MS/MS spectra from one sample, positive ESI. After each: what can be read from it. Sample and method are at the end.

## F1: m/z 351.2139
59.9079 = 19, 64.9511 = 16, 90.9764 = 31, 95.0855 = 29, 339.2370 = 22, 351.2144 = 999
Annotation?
Tentative composition C18H32NaO5+. This scan alone may not settle the call. RT 5.2 min.

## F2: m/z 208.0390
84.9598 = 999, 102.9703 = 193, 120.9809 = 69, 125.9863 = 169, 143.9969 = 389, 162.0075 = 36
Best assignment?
Probably not a sample metabolite as such: calcium adduct ion, CaC7H10N3O2+. RT 5.2 min.

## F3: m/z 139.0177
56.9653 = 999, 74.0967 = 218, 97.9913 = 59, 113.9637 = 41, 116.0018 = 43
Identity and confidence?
Reads as inorganic or metal-containing ion. RT 5.4 min.

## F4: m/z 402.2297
67.0545 = 190 C5H7+, 69.0701 = 74 C5H9+, 81.0700 = 260 C6H9+, 91.0543 = 87 C7H7+, 93.0701 = 169 C7H9+, 95.0855 = 274 C7H11+, 105.0697 = 75 C8H9+, 107.0853 = 226 C8H11+, 109.1013 = 168 C8H13+, 121.1014 = 398 C9H13+, 126.0220 = 633 C2H8NO3S+, 133.1011 = 165 C10H13+, 135.1167 = 252 C10H15+, 147.1171 = 68 C11H15+, 259.2052 = 67 C18H27O+, 277.2157 = 999 C18H29O2+, 361.1079 = 76, 402.2303 = 175 C20H36NO5S+ precursor
Which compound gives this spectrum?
A weak lead: FA 18:3;O amide of taurine, C20H35NO5S, [M+H]+. RT 5.2 min.

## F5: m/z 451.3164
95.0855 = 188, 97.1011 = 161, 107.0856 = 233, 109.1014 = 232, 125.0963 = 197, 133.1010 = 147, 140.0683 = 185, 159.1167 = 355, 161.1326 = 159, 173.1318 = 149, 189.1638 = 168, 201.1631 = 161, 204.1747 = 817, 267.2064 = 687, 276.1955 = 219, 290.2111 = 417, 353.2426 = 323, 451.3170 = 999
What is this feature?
Formula candidates: C25H43N2O5+ 0.80. Assuming C25H43N2O5+: fragments: 353.2426 C19H33N2O4+, 290.2111 C18H28NO2+, 276.1955 C17H26NO2+, 267.2064 C15H27N2O2+, 204.1747 C14H22N+, 201.1631 C15H21+, 189.1638 C14H21+, 173.1318 C13H17+, 161.1326 C12H17+, 159.1167 C12H15+, 133.1010 C10H13+, 125.0963 C8H13O+, 109.1014 C8H13+, 107.0856 C8H11+, 97.1011 C7H13+, 95.0855 C7H11+. RT 5.5 min.

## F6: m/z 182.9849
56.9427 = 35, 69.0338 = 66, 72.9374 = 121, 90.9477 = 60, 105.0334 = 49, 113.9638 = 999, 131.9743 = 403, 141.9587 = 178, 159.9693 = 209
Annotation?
Reads as inorganic or metal-containing ion. RT 5.1 min.

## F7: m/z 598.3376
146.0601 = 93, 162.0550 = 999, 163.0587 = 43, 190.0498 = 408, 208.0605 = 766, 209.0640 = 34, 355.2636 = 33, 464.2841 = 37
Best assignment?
Formula candidates: C31H52NO8S+ 0.20. RT 5.2 min.

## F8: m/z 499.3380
93.0699 = 25 C7H9+, 95.0857 = 34 C7H11+, 119.0858 = 24 C9H11+, 126.0220 = 102, 133.1012 = 27 C10H13+, 159.1173 = 29 C12H15+, 187.1488 = 26 C14H19+, 209.1147 = 46 C10H18NaO3+, 209.1332 = 24 C16H17+, 227.1434 = 33 C16H19O+, 313.2128 = 24 C19H30NaO2+, 319.2422 = 36, 337.2505 = 54 C22H34NaO+, 338.2581 = 25 C22H35NaO+•, 343.2238 = 32 C20H32NaO3+, 462.2684 = 50, 463.2713 = 37, 499.3403 = 999 C29H48NaO5+ precursor
Best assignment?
Tentative composition C29H48NaO5+. RT 5.1 min.

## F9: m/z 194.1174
58.0656 = 201 C3H8N+, 107.0491 = 26 C7H7O+, 111.9683 = 22, 112.9668 = 20, 116.9679 = 18, 135.0441 = 599 C8H7O2+, 136.0475 = 19, 194.1176 = 999 C11H16NO2+ precursor
Identity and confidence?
[M]+ of C11H16NO2; best candidate, uncertain: (4-carboxyphenyl)methyl-trimethylazanium, C[N+](C)(C)Cc1ccc(C(=O)O)cc1. RT 5.1 min.
Ranked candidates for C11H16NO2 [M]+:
- 0.57 (4-carboxyphenyl)methyl-trimethylazanium, C[N+](C)(C)Cc1ccc(C(=O)O)cc1
- 0.06 (3-carboxyphenyl)methyl-trimethylazanium, C[N+](C)(C)Cc1cccc(C(=O)O)c1
- 0.37 none of these

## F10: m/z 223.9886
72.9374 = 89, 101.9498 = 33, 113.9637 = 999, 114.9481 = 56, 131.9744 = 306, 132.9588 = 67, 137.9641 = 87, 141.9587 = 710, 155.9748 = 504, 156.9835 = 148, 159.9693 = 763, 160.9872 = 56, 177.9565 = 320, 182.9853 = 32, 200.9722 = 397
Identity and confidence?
Reads as inorganic or metal-containing ion. RT 5.5 min.

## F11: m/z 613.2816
126.0220 = 325 C2H8NO3S+, 140.0683 = 34, 159.1170 = 68 C12H15+, 199.1482 = 35, 208.0641 = 123 C7H14NO4S+, 209.1325 = 117, 213.1635 = 75 C16H21+, 227.1435 = 132 C16H19O+, 227.1785 = 53 C17H23+, 319.2412 = 158, 337.2523 = 412, 462.2672 = 999, 463.2693 = 111, 480.2776 = 280, 498.2856 = 139, 516.3005 = 33, 561.3120 = 52, 589.3062 = 65
Best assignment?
The ion is C26H49N2O10S2+. Likely class: Steroids and steroid derivatives. RT 5.5 min.

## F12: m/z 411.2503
69.0700 = 14 C5H9+, 81.0698 = 27 C6H9+, 83.0853 = 19 C6H11+, 92.1281 = 15, 93.0700 = 22 C7H9+, 95.0854 = 31 C7H11+, 107.0851 = 19 C8H11+, 109.1012 = 57 C8H13+, 121.1008 = 29 C9H13+, 145.1016 = 17 C11H13+, 147.1169 = 32 C11H15+, 161.0965 = 16 C11H13O+, 161.1339 = 18, 173.1313 = 14, 175.1480 = 31 C13H19+, 189.1634 = 59 C14H21+, 228.7894 = 18, 411.2506 = 999 C24H36NaO4+ precursor
Which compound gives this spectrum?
Tentative composition C24H36NaO4+. RT 5.5 min.

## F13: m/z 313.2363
56.9653 = 752, 69.0702 = 256 C5H9+, 81.0700 = 544 C6H9+, 93.0702 = 334 C7H9+, 95.0854 = 576 C7H11+, 107.0856 = 382 C8H11+, 109.1014 = 330 C8H13+, 121.1012 = 295 C9H13+, 135.1167 = 273 C10H15+, 173.1332 = 282, 213.1223 = 278, 215.1196 = 252, 222.1272 = 239, 231.1326 = 581, 240.1376 = 828, 248.9001 = 285, 249.1429 = 999, 277.2158 = 296 C18H29O2+
Identity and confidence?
The ion is C18H33O4+. This scan alone may not settle the call. RT 5.3 min.

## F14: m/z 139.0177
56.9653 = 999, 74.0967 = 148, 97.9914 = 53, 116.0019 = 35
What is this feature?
Reads as inorganic or metal-containing ion. RT 5.1 min.

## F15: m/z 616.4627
57.0340 = 69 C3H5O+, 59.0496 = 999 C3H7O+, 115.0750 = 37, 117.0910 = 358 C6H13O2+, 140.0685 = 35, 175.1329 = 135 C9H19O3+, 233.1749 = 46 C12H25O4+
Identity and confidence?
Likely PPG (10), CC(O)COC(C)COC(C)COC(C)COC(C)COC(C)COC(C)COC(C)COC(C)COC(C)CO (C30H62O11, [M+NH4]+). RT 5.3 min.
Ranked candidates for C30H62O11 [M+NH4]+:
- 0.81 PPG (10), CC(O)COC(C)COC(C)COC(C)COC(C)COC(C)COC(C)COC(C)COC(C)COC(C)CO
- 0.06 CC(O)COC(C)COC(C)COC(C)COC(C)COCC(C)OCC(C)OCC(C)OCC(C)OCC(C)O
- 0.13 none of these

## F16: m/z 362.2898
67.0546 = 289 C5H7+, 71.0858 = 160 C5H11+, 81.0701 = 217 C6H9+, 93.0699 = 153 C7H9+, 95.0855 = 139 C7H11+, 97.1012 = 183 C7H13+, 99.0805 = 135 C6H11O+, 107.0856 = 151 C8H11+, 109.1012 = 577 C8H13+, 125.0961 = 265 C8H13O+, 135.1168 = 142 C10H15+, 149.1326 = 194 C11H17+, 155.1067 = 380 C9H15O2+, 173.1174 = 999 C9H17O3+, 187.1329 = 496 C10H19O3+, 195.1380 = 188 C12H19O2+, 203.1277 = 261 C10H19O4+, 277.2157 = 392 C18H29O2+
What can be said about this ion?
C19H40NO5+; most likely C19H36O5 as [M+NH4]+. No structure assigned. Likely class: Fatty Acyls. RT 5.1 min.

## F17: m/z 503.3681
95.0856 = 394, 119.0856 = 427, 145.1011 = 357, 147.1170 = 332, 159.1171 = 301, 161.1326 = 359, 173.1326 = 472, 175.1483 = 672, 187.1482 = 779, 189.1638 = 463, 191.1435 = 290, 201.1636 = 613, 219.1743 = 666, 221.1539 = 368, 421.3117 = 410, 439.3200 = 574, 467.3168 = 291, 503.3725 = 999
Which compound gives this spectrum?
Fragments with one fitting formula: 173.1326 C13H17+, 161.1326 C12H17+, 159.1171 C12H15+, 147.1170 C11H15+, 145.1011 C11H13+, 119.0856 C9H11+, 95.0856 C7H11+. Formula candidates: C26H51N2O7+ 0.25. RT 5.5 min.

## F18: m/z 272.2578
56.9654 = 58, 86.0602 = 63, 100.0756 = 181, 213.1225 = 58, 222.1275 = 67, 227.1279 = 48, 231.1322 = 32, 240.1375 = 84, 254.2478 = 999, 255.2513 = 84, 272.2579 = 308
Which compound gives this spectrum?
Neutral losses: H2O to 254.2478. Formula candidates: C16H34NO2+ 0.91. Top candidate: [M+H]+ of C16H33NO2. Assuming C16H34NO2+: peaks explained: 254.2478 C16H32NO+, 100.0756 C5H10NO+, 86.0602 C4H8NO+. RT 5.1 min.

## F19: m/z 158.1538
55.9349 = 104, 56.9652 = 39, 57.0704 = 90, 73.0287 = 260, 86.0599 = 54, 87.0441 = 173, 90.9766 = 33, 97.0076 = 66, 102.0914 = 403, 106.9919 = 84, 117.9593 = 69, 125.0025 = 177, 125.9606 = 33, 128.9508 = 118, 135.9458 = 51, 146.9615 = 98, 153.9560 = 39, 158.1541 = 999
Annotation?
C9H20NO+; most likely C9H19NO as [M+H]+. No structure assigned. RT 5.5 min.

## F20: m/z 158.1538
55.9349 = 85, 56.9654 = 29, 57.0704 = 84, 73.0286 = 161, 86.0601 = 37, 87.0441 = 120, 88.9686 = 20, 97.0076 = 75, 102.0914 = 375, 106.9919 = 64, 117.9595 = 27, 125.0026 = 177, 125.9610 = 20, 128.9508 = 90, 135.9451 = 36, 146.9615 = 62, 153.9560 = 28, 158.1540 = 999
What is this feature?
C9H20NO+; most likely C9H19NO as [M+H]+. No structure assigned. RT 5.1 min.

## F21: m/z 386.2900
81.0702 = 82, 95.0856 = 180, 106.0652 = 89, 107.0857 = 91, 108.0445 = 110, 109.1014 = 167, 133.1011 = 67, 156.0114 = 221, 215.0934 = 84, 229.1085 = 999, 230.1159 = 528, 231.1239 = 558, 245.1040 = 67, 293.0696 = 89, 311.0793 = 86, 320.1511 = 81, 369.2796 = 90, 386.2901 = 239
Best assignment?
Tentative composition C21H40NO5+. This scan alone may not settle the call. RT 5.1 min.

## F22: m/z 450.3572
81.0700 = 54 C6H9+, 95.0856 = 75 C7H11+, 97.1011 = 47 C7H13+, 107.0855 = 70 C8H11+, 119.0851 = 49 C9H11+, 133.1012 = 65 C10H13+, 145.1012 = 108 C11H13+, 147.1170 = 49 C11H15+, 159.1169 = 107 C12H15+, 161.1326 = 50 C12H17+, 173.1326 = 56 C13H17+, 213.1636 = 93 C16H21+, 227.1799 = 72 C17H23+, 241.1952 = 67 C18H25+, 255.2107 = 67, 397.3102 = 999 C27H41O2+, 398.3132 = 139, 415.3210 = 311 C27H43O3+
Which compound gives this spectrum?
C27H48NO4+; most likely C27H44O4 as [M+NH4]+. No structure assigned. Likely class: Steroids and steroid derivatives. RT 5.0 min.
Ranked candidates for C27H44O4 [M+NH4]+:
- 0.17 3beta,7alpha-Dihydroxy-5-cholestenoate, CC(CCCC(C)C1CCC2C3C(O)C=C4CC(O)CCC4(C)C3CCC12C)C(=O)O
- 0.03 CC(CCCC(C)C1CCC2C3=CCC4CC(O)CCC4(C)C3CC(O)C21C)C(=O)O (in silico)
- 0.80 none of these

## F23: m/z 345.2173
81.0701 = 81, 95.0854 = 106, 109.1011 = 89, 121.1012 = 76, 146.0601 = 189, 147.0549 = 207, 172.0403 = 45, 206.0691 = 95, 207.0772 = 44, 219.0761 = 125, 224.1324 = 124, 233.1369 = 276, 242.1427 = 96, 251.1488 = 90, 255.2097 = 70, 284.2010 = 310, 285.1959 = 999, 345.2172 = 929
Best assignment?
Neutral losses: C2H4O2 to 285.1959. Fragments with one fitting formula: 121.1012 C9H13+, 109.1011 C8H13+, 95.0854 C7H11+, 81.0701 C6H9+. Formula candidates: C20H29N2O3+ 0.21. RT 5.1 min.

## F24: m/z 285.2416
55.0547 = 458 C4H7+, 67.0546 = 424 C5H7+, 69.0702 = 971 C5H9+, 81.0700 = 881 C6H9+, 83.0856 = 776 C6H11+, 93.0699 = 317 C7H9+, 95.0855 = 999 C7H11+, 97.1012 = 849 C7H13+, 107.0855 = 252 C8H11+, 109.1012 = 525 C8H13+, 111.1168 = 340 C8H15+, 121.1012 = 650 C9H13+, 133.1012 = 385 C10H13+, 135.1168 = 669 C10H15+, 147.1168 = 335 C11H15+, 161.1325 = 331, 217.1953 = 625 C16H25+, 235.2058 = 428 C16H27O+
Which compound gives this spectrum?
The ion is C17H33O3+. Likely class: Fatty Acyls. RT 5.3 min.

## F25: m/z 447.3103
85.0647 = 36, 121.1010 = 32, 133.0647 = 30, 157.1016 = 37, 236.1551 = 40, 251.1792 = 278, 269.1897 = 999 C19H25O+, 270.1943 = 111, 371.2580 = 31, 429.2993 = 113 C27H41O4+, 447.3092 = 85 C27H43O5+ precursor
What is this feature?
C27H43O5+; most likely C27H42O5 as [M+H]+. No structure assigned. Likely class: Steroids and steroid derivatives. RT 5.2 min.

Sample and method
Source: Mus musculus
Mass spectrometer: Q Exactive
Preparation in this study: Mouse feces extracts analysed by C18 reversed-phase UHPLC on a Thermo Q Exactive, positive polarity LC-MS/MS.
Medium: normal chow diet
Material: feces
Genotype: wild type
Dataset: SEED - Fpr1
